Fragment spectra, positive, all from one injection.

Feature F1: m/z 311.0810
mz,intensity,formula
92.0501,15,C6H6N+ (piece *c1ccc(N)cc1)
108.0448,33,C6H6NO+
154.0605,10,C6H8N3O2+ (piece *Nc1cc(OC)nc(OC)n1)
155.0679,8,
156.0113,40,C6H6NO2S+ (piece *S(=O)(=O)c1ccc(N)cc1)
156.0770,100,C6H10N3O2+ (piece *Nc1cc(OC)nc(OC)n1)
157.0788,6,
173.0580,7,
218.0233,8,C6H8N3O4S+ (piece *S(=O)(=O)Nc1cc(OC)nc(OC)n1)
230.0796,4,
245.1031,11,C12H13N4O2+ (loss of H2O2S)
311.0805,20,precursor
Interpretation: Likely Sulfadimethoxine, COc1cc(NS(=O)(=O)c2ccc(N)cc2)nc(OC)n1 (C12H14N4O4S, [M+H]+). Likely class: Benzene and substituted derivatives. Estimated probability 0.79. Retention time: 262 s.
Chance of each structure for C12H14N4O4S [M+H]+: Sulfadimethoxine, COc1cc(NS(=O)(=O)c2ccc(N)cc2)nc(OC)n1: 0.79; sulphamoprine, COc1cc(OC)nc(NS(=O)(=O)c2ccc(N)cc2)n1: 0.09; Sulfadoxine, COc1ncnc(NS(=O)(=O)c2ccc(N)cc2)c1OC: 0.05; other: 0.07

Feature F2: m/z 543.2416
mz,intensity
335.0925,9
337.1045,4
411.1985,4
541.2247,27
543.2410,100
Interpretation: Likely formula C24H40O12 ([M+Na]+, ion C24H40NaO12+). Retention time: 206 s.

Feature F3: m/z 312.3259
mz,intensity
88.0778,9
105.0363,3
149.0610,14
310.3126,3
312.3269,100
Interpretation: Composition C20H42NO+; not identified further. A better scan would help confirm this. Retention time: 565 s.

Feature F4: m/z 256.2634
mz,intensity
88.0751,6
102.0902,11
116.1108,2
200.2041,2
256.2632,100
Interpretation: Likely formula C16H33NO ([M+H]+, ion C16H34NO+). Retention time: 499 s.

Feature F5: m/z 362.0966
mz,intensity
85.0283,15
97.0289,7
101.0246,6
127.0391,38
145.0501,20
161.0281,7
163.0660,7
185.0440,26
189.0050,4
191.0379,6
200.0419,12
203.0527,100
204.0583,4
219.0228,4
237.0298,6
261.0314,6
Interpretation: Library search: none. No confident formula. Fragments with one fitting formula: 97.0289 C5H5O2+, 85.0283 C4H5O2+. Retention time: 25 s.

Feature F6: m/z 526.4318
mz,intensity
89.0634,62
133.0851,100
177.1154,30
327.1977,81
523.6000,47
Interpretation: Best ion formula, uncertain: C27H60NO8+. This spectrum alone may not be enough to confirm it. Retention time: 490 s.

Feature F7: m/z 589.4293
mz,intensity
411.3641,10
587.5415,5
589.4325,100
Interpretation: Composition C30H62NaO9+; not identified further. This ion alone may not settle the call. Retention time: 511 s.

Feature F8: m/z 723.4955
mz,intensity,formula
95.0847,8,C7H11+
109.1020,6,C8H13+
135.1161,5,C10H15+
148.9973,100,
167.0073,12,
183.0432,10,C12H7O2+
239.2372,4,C16H31O+
263.2355,10,C18H31O+
337.2725,5,C21H37O3+
467.2563,11,C25H40O6P+
575.5037,31,C37H67O4+
576.5109,14,C37H68O4+•
577.5085,8,
595.4690,9,
597.4870,60,
598.4894,29,
599.5057,23,C39H67O4+
600.5055,8,
601.5193,31,C39H69O4+
602.5255,7,
721.4760,8,
723.4941,82,precursor
Interpretation: Likely formula C41H71O8P ([M+H]+, ion C41H72O8P+). A better scan would help confirm this. Estimated probability 0.72. Retention time: 540 s.
Chance of each structure for C41H71O8P [M+H]+: CCC=CCC=CCC=CCCCCCCCC(=O)OC(COC(=O)CCCCCCCC=CCC=CCCCCC)COP(=O)(O)OCC: 0.30; other: 0.70

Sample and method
Source given for the study: food metagenome
Acquired on: maXis
Material: Apple_raw
Data set: Qemistree Food data set with inputs
Accession: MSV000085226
